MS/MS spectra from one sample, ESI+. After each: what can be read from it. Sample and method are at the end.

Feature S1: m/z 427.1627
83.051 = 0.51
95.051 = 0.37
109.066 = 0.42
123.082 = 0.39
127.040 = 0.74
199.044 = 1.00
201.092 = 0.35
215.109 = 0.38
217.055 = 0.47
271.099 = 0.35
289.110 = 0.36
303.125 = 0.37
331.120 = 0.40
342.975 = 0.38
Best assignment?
C20H27O10+; most likely C20H26O10 as [M+H]+. No structure assigned. Retention 353 s.
Peak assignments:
  83.051 C5H7O+
  95.051 C6H7O+
  109.066 C7H9O+
  127.040 C6H7O3+
  201.092 C13H13O2+
  215.109 C14H15O2+
  289.110 C16H17O5+
  303.125 C17H19O5+
  331.120 C18H19O6+ (loss of C2H8O4)

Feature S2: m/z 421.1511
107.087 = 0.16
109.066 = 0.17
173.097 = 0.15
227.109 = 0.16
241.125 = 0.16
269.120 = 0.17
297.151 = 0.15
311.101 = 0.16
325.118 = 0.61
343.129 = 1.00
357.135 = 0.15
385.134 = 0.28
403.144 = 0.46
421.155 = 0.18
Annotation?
C21H25O9+; most likely C21H24O9 as [M+H]+. No structure assigned. This scan alone may not settle the call. Retention 370 s.
Peak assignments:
  107.087 C8H11+
  109.066 C7H9O+
  173.097 C12H13O+
  227.109 C15H15O2+
  241.125 C16H17O2+
  269.120 C17H17O3+
  297.151 C19H21O3+
  421.155 C21H25O9+ (precursor)

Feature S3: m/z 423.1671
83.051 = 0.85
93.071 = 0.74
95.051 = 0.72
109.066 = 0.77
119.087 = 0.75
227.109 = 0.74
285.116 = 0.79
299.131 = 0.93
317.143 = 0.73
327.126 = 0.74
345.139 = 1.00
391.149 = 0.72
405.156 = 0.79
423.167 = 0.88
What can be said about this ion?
Ion formula C21H27O9+; adduct and structure open. Retention 361 s.
Peak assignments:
  83.051 C5H7O+
  93.071 C7H9+
  95.051 C6H7O+
  109.066 C7H9O+
  119.087 C9H11+
  227.109 C15H15O2+
  299.131 C18H19O4+
  327.126 C19H19O5+ (loss of C2H8O4)
  423.167 C21H27O9+ (precursor)

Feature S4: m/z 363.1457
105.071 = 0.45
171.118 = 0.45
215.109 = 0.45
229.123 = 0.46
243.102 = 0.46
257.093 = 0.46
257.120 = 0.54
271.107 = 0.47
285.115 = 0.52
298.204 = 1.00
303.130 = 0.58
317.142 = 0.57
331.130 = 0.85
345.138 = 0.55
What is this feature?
C19H23O7+; most likely C19H22O7 as [M+H]+. No structure assigned. Retention 356 s.
Chance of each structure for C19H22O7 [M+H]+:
  Nagilactone C, CC(C)c1oc(=O)cc2c1C(O)C1OC(=O)C3(C)C(O)C4OC4C2(C)C13 (0.14)
  none of these (0.86)
Peak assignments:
  105.071 C8H9+
  171.118 C13H15+
  215.109 C14H15O2+
  257.120 C16H17O3+
  285.115 C17H17O4+ (loss of C2H6O3)
  317.142 C18H21O5+ (loss of CH2O2)

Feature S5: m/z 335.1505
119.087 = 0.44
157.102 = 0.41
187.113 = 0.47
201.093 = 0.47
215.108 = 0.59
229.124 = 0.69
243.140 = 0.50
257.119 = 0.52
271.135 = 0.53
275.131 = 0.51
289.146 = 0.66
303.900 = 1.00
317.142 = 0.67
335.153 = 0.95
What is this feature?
Ion formula C18H23O6+; adduct and structure open. Retention 392 s.
Peak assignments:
  119.087 C9H11+
  157.102 C12H13+
  187.113 C13H15O+
  201.093 C13H13O2+
  215.108 C14H15O2+
  229.124 C15H17O2+
  243.140 C16H19O2+ (loss of C2H4O4)
  257.119 C16H17O3+ (loss of C2H6O3)
  271.135 C17H19O3+ (loss of CH2O2 + H2O)
  275.131 C16H19O4+ (loss of C2H4O2)
  289.146 C17H21O4+ (loss of CH2O2)
  317.142 C18H21O5+ (loss of H2O)
  335.153 C18H23O6+ (precursor)

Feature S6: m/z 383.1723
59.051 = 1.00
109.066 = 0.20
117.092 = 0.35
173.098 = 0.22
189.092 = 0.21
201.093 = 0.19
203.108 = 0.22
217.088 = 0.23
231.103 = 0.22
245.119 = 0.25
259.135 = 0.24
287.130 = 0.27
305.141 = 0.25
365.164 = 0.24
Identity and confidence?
C19H27O8+; most likely C19H26O8 as [M+H]+. No structure assigned. Retention 378 s.
Peak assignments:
  59.051 C3H7O+
  109.066 C7H9O+
  117.092 C6H13O2+
  173.098 C12H13O+
  189.092 C12H13O2+
  201.093 C13H13O2+
  203.108 C13H15O2+
  217.088 C13H13O3+
  231.103 C14H15O3+
  245.119 C15H17O3+
  259.135 C16H19O3+
  287.130 C17H19O4+ (loss of C2H8O4)
  305.141 C17H21O5+ (loss of C2H6O3)
  365.164 C19H25O7+ (loss of H2O)

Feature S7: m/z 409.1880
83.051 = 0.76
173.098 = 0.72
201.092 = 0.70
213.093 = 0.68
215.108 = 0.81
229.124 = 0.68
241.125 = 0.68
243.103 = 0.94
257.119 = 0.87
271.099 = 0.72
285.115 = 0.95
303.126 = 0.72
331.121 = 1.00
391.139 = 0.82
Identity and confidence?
C21H29O8+; most likely C21H28O8 as [M+H]+. No structure assigned. Retention 341 s.
Peak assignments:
  83.051 C5H7O+
  173.098 C12H13O+
  201.092 C13H13O2+
  213.093 C14H13O2+
  215.108 C14H15O2+
  229.124 C15H17O2+
  241.125 C16H17O2+
  243.103 C15H15O3+
  257.119 C16H17O3+
  303.126 C17H19O5+
  331.121 C18H19O6+ (loss of C3H10O2)

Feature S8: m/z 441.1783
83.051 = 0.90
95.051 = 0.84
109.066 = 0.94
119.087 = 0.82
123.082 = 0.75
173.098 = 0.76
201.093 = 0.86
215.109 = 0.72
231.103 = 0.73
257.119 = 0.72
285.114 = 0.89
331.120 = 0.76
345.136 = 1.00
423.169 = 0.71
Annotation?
C21H29O10+; most likely C21H28O10 as [M+H]+. No structure assigned. Retention 366 s.
Peak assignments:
  83.051 C5H7O+
  95.051 C6H7O+
  109.066 C7H9O+
  119.087 C9H11+
  173.098 C12H13O+
  201.093 C13H13O2+
  215.109 C14H15O2+
  231.103 C14H15O3+
  257.119 C16H17O3+
  331.120 C18H19O6+
  345.136 C19H21O6+ (loss of C2H8O4)
  423.169 C21H27O9+ (loss of H2O)

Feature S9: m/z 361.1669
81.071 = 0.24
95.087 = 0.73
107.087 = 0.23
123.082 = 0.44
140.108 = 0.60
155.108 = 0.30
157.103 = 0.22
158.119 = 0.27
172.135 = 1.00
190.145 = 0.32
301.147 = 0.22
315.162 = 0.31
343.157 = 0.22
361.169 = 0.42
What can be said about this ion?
C20H25O6+; most likely C20H24O6 as [M+H]+. No structure assigned. Retention 385 s.
Peak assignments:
  81.071 C6H9+
  95.087 C7H11+
  107.087 C8H11+
  155.108 C9H15O2+
  157.103 C12H13+
  301.147 C18H21O4+ (loss of C2H4O2)
  315.162 C19H23O4+ (loss of CH2O2)
  343.157 C20H23O5+ (loss of H2O)
  361.169 C20H25O6+ (precursor)

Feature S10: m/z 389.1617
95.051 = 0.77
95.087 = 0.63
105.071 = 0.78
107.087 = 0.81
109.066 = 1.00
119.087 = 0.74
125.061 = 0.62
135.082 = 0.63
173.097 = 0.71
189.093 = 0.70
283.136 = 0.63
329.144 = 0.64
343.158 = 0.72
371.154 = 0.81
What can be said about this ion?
C21H25O7+; most likely C21H24O7 as [M+H]+. No structure assigned. Retention 358 s.
Peak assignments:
  95.051 C6H7O+
  95.087 C7H11+
  105.071 C8H9+
  107.087 C8H11+
  109.066 C7H9O+
  119.087 C9H11+
  125.061 C7H9O2+
  173.097 C12H13O+
  189.093 C12H13O2+
  283.136 C18H19O3+
  343.158 C20H23O5+ (loss of CH2O2)
  371.154 C21H23O6+ (loss of H2O)

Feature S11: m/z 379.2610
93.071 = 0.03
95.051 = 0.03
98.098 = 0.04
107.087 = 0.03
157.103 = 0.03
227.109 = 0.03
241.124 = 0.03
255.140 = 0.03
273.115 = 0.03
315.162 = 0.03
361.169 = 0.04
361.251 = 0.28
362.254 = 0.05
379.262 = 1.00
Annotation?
Tentative composition C21H35N2O4+. Retention 379 s.
Peak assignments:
  93.071 C7H9+
  95.051 C6H7O+
  98.098 C6H12N+
  107.087 C8H11+
  157.103 C12H13+
  361.251 C21H33N2O3+ (loss of H2O)
  379.262 C21H35N2O4+ (precursor)

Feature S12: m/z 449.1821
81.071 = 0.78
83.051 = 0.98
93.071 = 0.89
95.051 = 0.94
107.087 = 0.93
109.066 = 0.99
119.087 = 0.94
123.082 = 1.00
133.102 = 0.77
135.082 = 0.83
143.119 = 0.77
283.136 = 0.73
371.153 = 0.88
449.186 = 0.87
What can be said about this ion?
C23H29O9+; most likely C23H28O9 as [M+H]+. No structure assigned. Retention 385 s.
Peak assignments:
  81.071 C6H9+
  83.051 C5H7O+
  93.071 C7H9+
  95.051 C6H7O+
  107.087 C8H11+
  109.066 C7H9O+
  119.087 C9H11+
  283.136 C18H19O3+
  371.153 C21H23O6+ (loss of C2H6O3)
  449.186 C23H29O9+ (precursor)

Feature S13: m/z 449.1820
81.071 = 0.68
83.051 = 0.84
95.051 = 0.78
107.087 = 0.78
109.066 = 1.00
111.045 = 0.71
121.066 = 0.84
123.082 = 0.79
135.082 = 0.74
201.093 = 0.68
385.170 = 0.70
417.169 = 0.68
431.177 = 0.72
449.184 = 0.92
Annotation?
C23H29O9+; most likely C23H28O9 as [M+H]+. No structure assigned. Retention 363 s.
Peak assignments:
  81.071 C6H9+
  83.051 C5H7O+
  95.051 C6H7O+
  107.087 C8H11+
  109.066 C7H9O+
  111.045 C6H7O2+
  121.066 C8H9O+
  201.093 C13H13O2+
  449.184 C23H29O9+ (precursor)

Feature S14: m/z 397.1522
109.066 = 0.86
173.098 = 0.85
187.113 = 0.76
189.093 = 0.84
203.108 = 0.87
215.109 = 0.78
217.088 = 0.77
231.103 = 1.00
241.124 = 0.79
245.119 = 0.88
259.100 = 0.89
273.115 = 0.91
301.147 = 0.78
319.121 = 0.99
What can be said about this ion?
C19H25O9+; most likely C19H24O9 as [M+H]+. No structure assigned. Retention 389 s.
Peak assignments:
  109.066 C7H9O+
  173.098 C12H13O+
  187.113 C13H15O+
  189.093 C12H13O2+
  203.108 C13H15O2+
  215.109 C14H15O2+
  217.088 C13H13O3+
  231.103 C14H15O3+
  241.124 C16H17O2+
  245.119 C15H17O3+
  259.100 C15H15O4+
  273.115 C16H17O4+
  301.147 C18H21O4+ (loss of CH4O5)
  319.121 C17H19O6+ (loss of C2H6O3)

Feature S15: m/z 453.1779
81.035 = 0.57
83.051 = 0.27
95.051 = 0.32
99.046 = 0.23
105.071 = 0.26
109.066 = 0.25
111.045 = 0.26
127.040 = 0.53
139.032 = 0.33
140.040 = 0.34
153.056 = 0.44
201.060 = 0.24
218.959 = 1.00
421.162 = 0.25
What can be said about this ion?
C22H29O10+; most likely C22H28O10 as [M+H]+. No structure assigned. Retention 328 s.
Peak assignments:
  81.035 C5H5O+
  83.051 C5H7O+
  95.051 C6H7O+
  99.046 C5H7O2+
  105.071 C8H9+
  109.066 C7H9O+
  111.045 C6H7O2+
  127.040 C6H7O3+
  153.056 C8H9O3+

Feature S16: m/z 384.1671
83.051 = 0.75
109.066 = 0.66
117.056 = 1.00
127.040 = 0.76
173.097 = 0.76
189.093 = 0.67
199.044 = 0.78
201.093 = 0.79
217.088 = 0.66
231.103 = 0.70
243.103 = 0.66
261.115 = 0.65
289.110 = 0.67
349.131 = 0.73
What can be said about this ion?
Tentative composition C18H26NO8+. Retention 337 s.
Peak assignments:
  83.051 C5H7O+
  109.066 C7H9O+
  117.056 C5H9O3+
  127.040 C6H7O3+
  173.097 C12H13O+
  189.093 C12H13O2+
  201.093 C13H13O2+
  217.088 C13H13O3+
  231.103 C14H15O3+
  243.103 C15H15O3+
  261.115 C15H17O4+
  289.110 C16H17O5+ (loss of C2H9NO3)
  349.131 C18H21O7+ (loss of H2O + NH3)

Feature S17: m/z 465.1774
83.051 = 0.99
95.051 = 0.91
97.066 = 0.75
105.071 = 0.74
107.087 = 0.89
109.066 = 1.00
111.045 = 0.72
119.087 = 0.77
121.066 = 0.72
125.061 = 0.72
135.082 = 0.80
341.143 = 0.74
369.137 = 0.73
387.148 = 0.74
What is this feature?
C23H29O10+; most likely C23H28O10 as [M+H]+. No structure assigned. Retention 350 s.
Peak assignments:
  83.051 C5H7O+
  95.051 C6H7O+
  97.066 C6H9O+
  105.071 C8H9+
  107.087 C8H11+
  109.066 C7H9O+
  111.045 C6H7O2+
  119.087 C9H11+
  121.066 C8H9O+
  125.061 C7H9O2+
  369.137 C21H21O6+ (loss of C2H8O4)
  387.148 C21H23O7+ (loss of C2H6O3)

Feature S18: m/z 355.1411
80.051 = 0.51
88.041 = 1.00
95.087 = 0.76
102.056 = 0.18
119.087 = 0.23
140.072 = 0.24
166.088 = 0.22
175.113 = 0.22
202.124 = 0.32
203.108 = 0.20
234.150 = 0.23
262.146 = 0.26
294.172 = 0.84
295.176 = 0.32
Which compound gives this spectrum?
Small ions: 140.072 C7H10NO2+, 119.087 C9H11+, 102.056 C4H8NO2+, 95.087 C7H11+. Retention 337 s.

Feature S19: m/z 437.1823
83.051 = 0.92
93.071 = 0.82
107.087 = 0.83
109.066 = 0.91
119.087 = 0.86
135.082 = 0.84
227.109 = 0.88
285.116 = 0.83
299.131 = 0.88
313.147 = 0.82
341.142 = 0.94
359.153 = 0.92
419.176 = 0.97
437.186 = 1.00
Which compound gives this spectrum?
C22H29O9+; most likely C22H28O9 as [M+H]+. No structure assigned. Retention 373 s.
Peak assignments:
  83.051 C5H7O+
  93.071 C7H9+
  107.087 C8H11+
  109.066 C7H9O+
  119.087 C9H11+
  227.109 C15H15O2+
  285.116 C17H17O4+
  299.131 C18H19O4+
  313.147 C19H21O4+
  341.142 C20H21O5+ (loss of C2H8O4)
  359.153 C20H23O6+ (loss of C2H6O3)
  437.186 C22H29O9+ (precursor)

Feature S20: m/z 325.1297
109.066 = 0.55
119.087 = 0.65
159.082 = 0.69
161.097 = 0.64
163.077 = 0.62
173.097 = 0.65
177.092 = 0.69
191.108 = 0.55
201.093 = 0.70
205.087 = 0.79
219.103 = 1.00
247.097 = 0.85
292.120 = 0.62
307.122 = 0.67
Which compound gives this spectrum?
C16H21O7+; most likely C16H20O7 as [M+H]+. No structure assigned. This scan alone may not settle the call. Retention 347 s.
Peak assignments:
  109.066 C7H9O+
  119.087 C9H11+
  159.082 C11H11O+
  161.097 C11H13O+
  163.077 C10H11O2+
  173.097 C12H13O+
  177.092 C11H13O2+
  191.108 C12H15O2+
  201.093 C13H13O2+
  205.087 C12H13O3+
  219.103 C13H15O3+
  307.122 C16H19O6+ (loss of H2O)

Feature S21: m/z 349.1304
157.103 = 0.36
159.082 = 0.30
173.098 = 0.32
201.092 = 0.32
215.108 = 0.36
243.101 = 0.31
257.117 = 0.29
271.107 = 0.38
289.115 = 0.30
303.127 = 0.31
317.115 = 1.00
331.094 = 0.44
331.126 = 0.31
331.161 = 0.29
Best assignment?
C18H21O7+; most likely C18H20O7 as [M+H]+. No structure assigned. Retention 318 s.
Peak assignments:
  157.103 C12H13+
  159.082 C11H11O+
  173.098 C12H13O+
  201.092 C13H13O2+
  215.108 C14H15O2+

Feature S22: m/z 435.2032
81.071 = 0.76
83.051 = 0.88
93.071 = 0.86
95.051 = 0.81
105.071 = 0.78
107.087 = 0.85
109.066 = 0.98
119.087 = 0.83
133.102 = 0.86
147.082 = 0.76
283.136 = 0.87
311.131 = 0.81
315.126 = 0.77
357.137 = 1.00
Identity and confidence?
Tentative composition C23H31O8+. Retention 392 s.
Peak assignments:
  81.071 C6H9+
  83.051 C5H7O+
  93.071 C7H9+
  95.051 C6H7O+
  105.071 C8H9+
  107.087 C8H11+
  109.066 C7H9O+
  119.087 C9H11+
  147.082 C10H11O+
  283.136 C18H19O3+
  315.126 C18H19O5+
  357.137 C20H21O6+ (loss of C3H10O2)

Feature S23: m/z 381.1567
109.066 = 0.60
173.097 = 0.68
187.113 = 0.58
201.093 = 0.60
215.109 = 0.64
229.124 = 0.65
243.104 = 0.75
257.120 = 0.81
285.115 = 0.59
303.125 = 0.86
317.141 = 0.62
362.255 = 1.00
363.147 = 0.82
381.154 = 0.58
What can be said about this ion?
Tentative composition C19H25O8+. Retention 382 s.
Peak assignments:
  109.066 C7H9O+
  173.097 C12H13O+
  187.113 C13H15O+
  201.093 C13H13O2+
  215.109 C14H15O2+
  229.124 C15H17O2+
  243.104 C15H15O3+
  257.120 C16H17O3+
  285.115 C17H17O4+ (loss of C2H8O4)
  303.125 C17H19O5+ (loss of C2H6O3)
  317.141 C18H21O5+ (loss of CH2O2 + H2O)
  363.147 C19H23O7+ (loss of H2O)
  381.154 C19H25O8+ (precursor)

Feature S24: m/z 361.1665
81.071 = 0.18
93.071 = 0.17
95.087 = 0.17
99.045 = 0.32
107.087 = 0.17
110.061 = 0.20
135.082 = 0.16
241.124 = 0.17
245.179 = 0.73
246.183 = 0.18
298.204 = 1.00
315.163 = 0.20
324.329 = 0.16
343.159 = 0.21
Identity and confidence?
C20H25O6+; most likely C20H24O6 as [M+H]+. No structure assigned. Retention 359 s.
Chance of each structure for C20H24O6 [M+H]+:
  Triptolide, CC(C)C12OC1C1OC13C1(C)CCC4=C(COC4=O)C1CC1OC13C2O (0.10)
  none of these (0.90)
Peak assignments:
  81.071 C6H9+
  93.071 C7H9+
  95.087 C7H11+
  99.045 C5H7O2+
  107.087 C8H11+
  241.124 C16H17O2+
  315.163 C19H23O4+ (loss of CH2O2)

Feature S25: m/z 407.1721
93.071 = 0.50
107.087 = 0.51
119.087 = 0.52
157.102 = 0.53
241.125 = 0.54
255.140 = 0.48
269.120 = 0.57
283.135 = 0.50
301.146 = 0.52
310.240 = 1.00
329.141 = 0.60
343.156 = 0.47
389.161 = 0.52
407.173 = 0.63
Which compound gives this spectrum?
C21H27O8+; most likely C21H26O8 as [M+H]+. No structure assigned. Retention 394 s.
Peak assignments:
  93.071 C7H9+
  107.087 C8H11+
  119.087 C9H11+
  157.102 C12H13+
  241.125 C16H17O2+
  255.140 C17H19O2+
  269.120 C17H17O3+
  283.135 C18H19O3+
  301.146 C18H21O4+
  329.141 C19H21O5+ (loss of C2H6O3)
  343.156 C20H23O5+ (loss of CH2O2 + H2O)
  407.173 C21H27O8+ (precursor)

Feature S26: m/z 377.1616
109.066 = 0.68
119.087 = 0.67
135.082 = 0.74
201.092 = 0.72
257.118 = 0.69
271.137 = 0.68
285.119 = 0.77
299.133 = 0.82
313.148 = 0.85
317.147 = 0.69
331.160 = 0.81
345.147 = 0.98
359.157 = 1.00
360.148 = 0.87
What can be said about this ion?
Ion formula C20H25O7+; adduct and structure open. Retention 324 s.

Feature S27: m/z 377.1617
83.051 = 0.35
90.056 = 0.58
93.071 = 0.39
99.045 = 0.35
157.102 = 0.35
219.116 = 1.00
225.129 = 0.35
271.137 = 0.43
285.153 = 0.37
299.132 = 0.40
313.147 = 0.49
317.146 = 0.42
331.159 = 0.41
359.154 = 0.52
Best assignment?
C20H25O7+; most likely C20H24O7 as [M+H]+. No structure assigned. Retention 346 s.
Peak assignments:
  83.051 C5H7O+
  93.071 C7H9+
  99.045 C5H7O2+
  157.102 C12H13+
  225.129 C16H17O+
  313.147 C19H21O4+ (loss of CH2O2 + H2O)

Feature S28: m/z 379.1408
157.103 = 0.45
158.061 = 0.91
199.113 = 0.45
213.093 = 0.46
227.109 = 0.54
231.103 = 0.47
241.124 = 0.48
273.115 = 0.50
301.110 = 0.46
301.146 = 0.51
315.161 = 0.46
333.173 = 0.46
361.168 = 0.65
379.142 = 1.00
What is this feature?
Ion formula C19H23O8+; adduct and structure open. Retention 369 s.
Peak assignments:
  157.103 C12H13+
  199.113 C14H15O+
  213.093 C14H13O2+
  227.109 C15H15O2+
  231.103 C14H15O3+
  241.124 C16H17O2+
  273.115 C16H17O4+
  301.110 C17H17O5+ (loss of C2H6O3)
  301.146 C18H21O4+ (loss of CH2O4)
  379.142 C19H23O8+ (precursor)

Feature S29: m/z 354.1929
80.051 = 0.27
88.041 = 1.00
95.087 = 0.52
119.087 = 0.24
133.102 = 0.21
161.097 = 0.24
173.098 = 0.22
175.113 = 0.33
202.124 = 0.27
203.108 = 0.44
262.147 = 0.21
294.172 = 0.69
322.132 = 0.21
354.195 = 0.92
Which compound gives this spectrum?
C18H28NO6+; most likely C18H27NO6 as [M+H]+. No structure assigned. Retention 356 s.
Peak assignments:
  80.051 C5H6N+
  88.041 C3H6NO2+
  95.087 C7H11+
  119.087 C9H11+
  161.097 C11H13O+
  173.098 C12H13O+
  175.113 C12H15O+
  202.124 C13H16NO+
  203.108 C13H15O2+
  262.147 C15H20NO3+ (loss of C3H8O3)
  294.172 C16H24NO4+ (loss of C2H4O2)
  354.195 C18H28NO6+ (precursor)

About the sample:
Listed for the study as a whole: Synechococcus, environmental samples
Instrument: Q Exactive
Method: Pos mode, MS2
Project: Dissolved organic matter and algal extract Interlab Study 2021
Tags: Marine water, Phytoplankton
